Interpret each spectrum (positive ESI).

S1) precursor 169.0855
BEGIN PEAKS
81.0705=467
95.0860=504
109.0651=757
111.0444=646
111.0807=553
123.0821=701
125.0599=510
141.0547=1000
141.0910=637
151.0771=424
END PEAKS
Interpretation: Mass differences fit CO to 141.0910, C2H4 to 141.0547, C2H4O2 to 109.0651, C2H2O3 to 95.0860. Low-mass fragments fit 141.0910 C8H13O2+, 141.0547 C7H9O3+, 125.0599 C7H9O2+, 111.0807 C7H11O+, 111.0444 C6H7O2+, 109.0651 C7H9O+, 95.0860 C7H11+, 81.0705 C6H9+. Retention time: 0.8 min.

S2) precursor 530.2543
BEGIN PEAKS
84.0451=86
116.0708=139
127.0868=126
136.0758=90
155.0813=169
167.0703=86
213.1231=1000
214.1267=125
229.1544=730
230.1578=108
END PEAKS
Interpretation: Low-mass fragments fit 136.0758 C8H10NO+, 127.0868 C6H11N2O+, 116.0708 C5H10NO2+, 84.0451 C4H6NO+. Retention time: 1.7 min.

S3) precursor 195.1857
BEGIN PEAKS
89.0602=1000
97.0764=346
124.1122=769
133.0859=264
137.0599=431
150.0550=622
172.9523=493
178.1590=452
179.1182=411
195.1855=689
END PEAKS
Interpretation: Tentative composition C12H23N2+. Some main peaks are unassigned, so the spectrum may be mixed. Retention time: 0.6 min.

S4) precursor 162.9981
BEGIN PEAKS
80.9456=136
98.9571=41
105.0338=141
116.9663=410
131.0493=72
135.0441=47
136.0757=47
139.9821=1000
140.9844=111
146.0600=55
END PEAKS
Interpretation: Reads as inorganic or metal-containing ion. (p = 0.80). Retention time: 0.8 min.

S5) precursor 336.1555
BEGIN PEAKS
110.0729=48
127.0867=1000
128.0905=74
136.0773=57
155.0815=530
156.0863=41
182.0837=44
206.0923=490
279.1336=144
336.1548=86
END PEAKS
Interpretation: [M+H]+ of C16H21N3O5; a weak lead is Gly-Pro-Tyr, NCC(=O)N1CCCC1C(=O)NC(Cc1ccc(O)cc1)C(=O)O or something close to it. (p = 0.60). Retention time: 0.8 min.
Annotated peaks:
127.0867: C6H11N2O+
155.0815: C7H11N2O2+
206.0923: C10H12N3O2+
279.1336: C14H19N2O4+ (C2H3NO lost)
336.1548: C16H22N3O5+ precursor
Ranked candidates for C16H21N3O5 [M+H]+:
0.60 Gly-Pro-Tyr, NCC(=O)N1CCCC1C(=O)NC(Cc1ccc(O)cc1)C(=O)O
0.40 none of these

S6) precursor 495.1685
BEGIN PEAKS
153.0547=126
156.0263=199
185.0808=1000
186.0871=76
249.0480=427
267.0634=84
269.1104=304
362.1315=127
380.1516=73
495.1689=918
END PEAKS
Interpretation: Likely formula C19H28N4O10 ([M+Na]+, ion C19H28N4NaO10+). A better scan would help confirm this. (p = 0.88). Retention time: 1.5 min.
Annotated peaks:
153.0547: C8H9O3+
156.0263: C4H7NNaO4+
362.1315: C15H21N3NaO6+
495.1689: C19H28N4NaO10+ precursor
Ranked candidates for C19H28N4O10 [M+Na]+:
0.08 CC(C)CC(NC(=O)C(CC(=O)O)NC(=O)C1CCC(=O)N1)C(=O)NC(CC(=O)O)C(=O)O (in silico)
0.03 CCC(C)C(NC(=O)C(CC(=O)O)NC(=O)C1CCC(=O)N1)C(=O)NC(CC(=O)O)C(=O)O (in silico)
0.89 none of these

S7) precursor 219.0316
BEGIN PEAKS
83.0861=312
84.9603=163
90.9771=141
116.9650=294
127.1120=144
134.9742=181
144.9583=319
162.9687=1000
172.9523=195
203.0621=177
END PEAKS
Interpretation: Mass differences fit C4H8 to 162.9687. Low-mass fragments fit 83.0861 C6H11+. Retention time: 1.2 min.

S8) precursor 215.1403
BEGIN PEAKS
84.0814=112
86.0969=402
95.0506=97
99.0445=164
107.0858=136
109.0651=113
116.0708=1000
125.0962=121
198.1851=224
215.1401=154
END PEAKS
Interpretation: Mass differences fit C5H7NO3 to 86.0969. Low-mass fragments fit 116.0708 C5H10NO2+, 109.0651 C7H9O+, 107.0858 C8H11+, 99.0445 C5H7O2+, 86.0969 C5H12N+, 84.0814 C5H10N+. Possible markers: 86.0969 (leucine or isoleucine immonium). Retention time: 0.7 min.

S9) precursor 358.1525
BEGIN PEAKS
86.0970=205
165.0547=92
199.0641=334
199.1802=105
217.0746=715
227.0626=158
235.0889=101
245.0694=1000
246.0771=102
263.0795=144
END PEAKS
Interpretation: Low-mass fragments fit 86.0970 C5H12N+. Possible markers: 86.0970 (leucine or isoleucine immonium). Retention time: 1.0 min.

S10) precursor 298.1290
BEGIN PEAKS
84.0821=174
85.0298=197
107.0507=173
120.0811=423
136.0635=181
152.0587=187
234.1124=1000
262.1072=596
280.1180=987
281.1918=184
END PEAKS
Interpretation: Likely formula C14H19NO6 ([M+H]+, ion C14H20NO6+). Likely class: Carboxylic acids and derivatives. A better scan would help confirm this. (p = 0.82). Retention time: 0.7 min.
Annotated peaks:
120.0811: C8H10N+
234.1124: C13H16NO3+ (CH2O2 + H2O lost)
262.1072: C14H16NO4+ (2 H2O lost)
280.1180: C14H18NO5+ (H2O lost)
Ranked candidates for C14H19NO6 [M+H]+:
0.19 O=C(O)C(Cc1ccccc1)NCC1(O)OCC(O)C1O
0.16 O=C(O)C(Cc1ccccc1)NCC(=O)C(O)C(O)CO
0.65 none of these

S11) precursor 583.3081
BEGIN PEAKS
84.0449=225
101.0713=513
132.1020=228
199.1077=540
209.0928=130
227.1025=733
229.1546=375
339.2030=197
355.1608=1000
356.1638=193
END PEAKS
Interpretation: Low-mass fragments fit 132.1020 C6H14NO2+, 101.0713 C4H9N2O+, 84.0449 C4H6NO+. Possible markers: 84.0449 (glutamate or glutamine fragment). Retention time: 1.8 min.

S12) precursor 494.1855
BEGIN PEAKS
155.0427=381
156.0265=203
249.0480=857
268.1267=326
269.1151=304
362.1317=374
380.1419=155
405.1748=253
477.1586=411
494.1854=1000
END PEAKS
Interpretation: Likely formula C19H29N5O9 ([M+Na]+, ion C19H29N5NaO9+). (p = 0.88). Retention time: 1.3 min.
Annotated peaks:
155.0427: C4H8N2NaO3+
156.0265: C4H7NNaO4+
269.1151: C15H18NaO3+
405.1748: C17H26N4NaO6+ (C2H3NO3 lost)
477.1586: C19H26N4NaO9+ (NH3 lost)
494.1854: C19H29N5NaO9+ precursor

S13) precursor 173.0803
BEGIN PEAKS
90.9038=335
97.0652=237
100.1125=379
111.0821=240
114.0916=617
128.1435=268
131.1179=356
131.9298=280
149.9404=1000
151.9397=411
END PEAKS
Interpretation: Low-mass fragments fit 97.0652 C6H9O+. Retention time: 0.5 min.

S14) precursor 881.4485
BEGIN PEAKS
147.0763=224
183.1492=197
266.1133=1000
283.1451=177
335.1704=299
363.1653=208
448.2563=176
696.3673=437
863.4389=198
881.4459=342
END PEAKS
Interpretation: Mass differences fit H2O to 863.4389. Low-mass fragments fit 147.0763 C5H11N2O3+. Retention time: 1.7 min.

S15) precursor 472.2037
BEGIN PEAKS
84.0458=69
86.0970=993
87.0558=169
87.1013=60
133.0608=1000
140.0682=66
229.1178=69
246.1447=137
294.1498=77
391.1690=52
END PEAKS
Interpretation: Tentative composition C19H30N5O9+. (p = 0.61). Retention time: 0.8 min.
Annotated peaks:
86.0970: C5H12N+
87.0558: C3H7N2O+
133.0608: C4H9N2O3+
229.1178: C10H17N2O4+
246.1447: C10H20N3O4+
Ranked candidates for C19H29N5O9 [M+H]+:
0.15 CC(C)CC(NC(=O)C(CC(=O)O)NC(=O)C1CCC(=O)N1)C(=O)NC(CC(N)=O)C(=O)O (in silico)
0.85 none of these

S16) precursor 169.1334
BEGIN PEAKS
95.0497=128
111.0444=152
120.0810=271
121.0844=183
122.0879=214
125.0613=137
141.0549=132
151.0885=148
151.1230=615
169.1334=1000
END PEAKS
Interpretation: Likely formula C9H16N2O ([M+H]+, ion C9H17N2O+). (p = 0.84). Retention time: 0.5 min.
Annotated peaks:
95.0497: C6H7O+ (C3H10N2 lost)
120.0810: C8H10N+ (CH7NO lost)
151.1230: C9H15N2+ (H2O lost)
169.1334: C9H17N2O+ precursor

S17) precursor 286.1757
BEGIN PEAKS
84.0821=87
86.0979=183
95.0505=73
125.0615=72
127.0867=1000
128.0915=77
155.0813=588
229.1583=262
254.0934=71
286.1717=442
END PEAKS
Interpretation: Tentative composition C13H24N3O4+. This spectrum alone may not be enough to confirm it. (p = 0.71). Retention time: 1.5 min.
Annotated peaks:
127.0867: C6H11N2O+
155.0813: C7H11N2O2+

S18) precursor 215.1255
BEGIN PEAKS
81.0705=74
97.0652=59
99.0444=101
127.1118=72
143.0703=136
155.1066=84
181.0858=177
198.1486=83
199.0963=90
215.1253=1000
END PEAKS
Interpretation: Not annotated. Retention time: 1.8 min.

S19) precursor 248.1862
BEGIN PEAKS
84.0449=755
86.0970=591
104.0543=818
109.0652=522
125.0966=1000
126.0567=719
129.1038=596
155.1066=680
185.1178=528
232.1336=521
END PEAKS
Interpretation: Tentative composition C12H26NO4+. A better scan would help confirm this. Retention time: 0.7 min.

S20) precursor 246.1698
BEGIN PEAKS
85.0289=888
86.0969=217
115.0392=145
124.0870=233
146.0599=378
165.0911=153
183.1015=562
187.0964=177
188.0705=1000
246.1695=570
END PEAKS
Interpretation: Tentative composition C12H24NO4+. (p = 0.90). Retention time: 1.5 min.
Annotated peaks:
85.0289: C4H5O2+
86.0969: C5H12N+
115.0392: C5H7O3+
165.0911: C10H13O2+ (C2H11NO2 lost)
183.1015: C10H15O3+ (C2H9NO lost)
187.0964: C9H15O4+ (C3H9N lost)
246.1695: C12H24NO4+ precursor

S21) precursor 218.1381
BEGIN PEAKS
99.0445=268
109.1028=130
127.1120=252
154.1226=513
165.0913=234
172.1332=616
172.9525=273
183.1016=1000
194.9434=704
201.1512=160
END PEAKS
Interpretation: The ion is C10H20NO4+. A better scan would help confirm this. (p = 0.98). Retention time: 1.3 min.
Annotated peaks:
99.0445: C5H7O2+
127.1120: C8H15O+ (C2H5NO3 lost)
154.1226: C9H16NO+ (CH2O2 + H2O lost)
165.0913: C10H13O2+ (2 H2O + NH3 lost)
172.1332: C9H18NO2+ (CH2O2 lost)
183.1016: C10H15O3+ (H2O + NH3 lost)

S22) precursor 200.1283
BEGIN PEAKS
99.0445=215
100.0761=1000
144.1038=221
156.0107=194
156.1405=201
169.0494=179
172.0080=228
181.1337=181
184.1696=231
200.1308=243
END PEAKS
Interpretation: Likely formula C10H17NO3 ([M+H]+, ion C10H18NO3+). Retention time: 0.5 min.

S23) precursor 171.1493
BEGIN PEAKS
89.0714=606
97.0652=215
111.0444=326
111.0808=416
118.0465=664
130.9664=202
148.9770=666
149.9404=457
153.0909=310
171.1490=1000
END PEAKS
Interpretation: Tentative composition C9H19N2O+. This spectrum alone may not be enough to confirm it. Some main peaks are unassigned, so the spectrum may be mixed. Retention time: 0.9 min.

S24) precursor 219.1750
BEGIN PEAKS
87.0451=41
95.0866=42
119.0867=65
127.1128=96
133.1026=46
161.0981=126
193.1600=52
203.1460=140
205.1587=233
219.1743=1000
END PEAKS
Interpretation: Tentative composition C15H23O+. Retention time: 0.3 min.

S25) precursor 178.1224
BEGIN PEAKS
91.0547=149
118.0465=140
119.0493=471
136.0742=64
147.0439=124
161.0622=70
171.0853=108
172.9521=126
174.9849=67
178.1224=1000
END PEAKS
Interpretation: The ion is C11H16NO+. Retention time: 1.1 min.

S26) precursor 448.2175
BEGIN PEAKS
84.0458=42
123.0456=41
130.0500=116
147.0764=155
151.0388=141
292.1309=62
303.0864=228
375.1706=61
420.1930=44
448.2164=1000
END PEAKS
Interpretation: Low-mass fragments fit 147.0764 C5H11N2O3+, 130.0500 C5H8NO3+. Retention time: 1.4 min.

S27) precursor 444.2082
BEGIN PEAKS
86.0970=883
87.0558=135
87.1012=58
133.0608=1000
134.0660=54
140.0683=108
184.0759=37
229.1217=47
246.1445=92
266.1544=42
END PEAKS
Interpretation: Likely formula C18H29N5O8 ([M+H]+, ion C18H30N5O8+). (p = 0.85). Retention time: 1.3 min.
Annotated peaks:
86.0970: C5H12N+
87.0558: C3H7N2O+
133.0608: C4H9N2O3+
229.1217: C15H17O2+
246.1445: C10H20N3O4+
Ranked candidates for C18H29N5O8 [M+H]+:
0.16 CC(C)CC(NC(=O)C(CO)NC(=O)C1CCC(=O)N1)C(=O)NC(CC(N)=O)C(=O)O (in silico)
0.84 none of these

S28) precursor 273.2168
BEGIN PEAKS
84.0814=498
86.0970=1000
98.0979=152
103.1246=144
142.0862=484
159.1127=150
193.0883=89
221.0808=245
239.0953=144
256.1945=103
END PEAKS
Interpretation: Tentative composition C14H29N2O3+. This spectrum alone may not be enough to confirm it. (p = 0.56). Retention time: 1.3 min.
Annotated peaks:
84.0814: C5H10N+
86.0970: C5H12N+
142.0862: C7H12NO2+
159.1127: C7H15N2O2+

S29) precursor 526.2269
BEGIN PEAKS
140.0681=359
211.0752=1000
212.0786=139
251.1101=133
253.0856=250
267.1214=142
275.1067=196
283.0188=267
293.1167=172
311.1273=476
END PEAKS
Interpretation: Likely formula C25H32O11 ([M+NH4]+, ion C25H36NO11+). Retention time: 2.0 min.

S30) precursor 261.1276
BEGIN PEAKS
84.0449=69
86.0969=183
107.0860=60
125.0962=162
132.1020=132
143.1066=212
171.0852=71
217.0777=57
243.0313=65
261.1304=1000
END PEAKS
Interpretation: Low-mass fragments fit 132.1020 C6H14NO2+, 107.0860 C8H11+, 86.0969 C5H12N+, 84.0449 C4H6NO+. Possible markers: 86.0969 (leucine or isoleucine immonium), 84.0449 (glutamate or glutamine fragment). Candidate ion formulas, none certain: C11H21N2O3S+ (62% of fragment height). Retention time: 1.0 min.

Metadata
Organism or sample type: Homo sapiens
MS platform: Q Exactive
Material: skin swab
Study: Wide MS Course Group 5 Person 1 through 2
Tags: Human Skin, Metabolomics, Meta-metabolimcs
Accession: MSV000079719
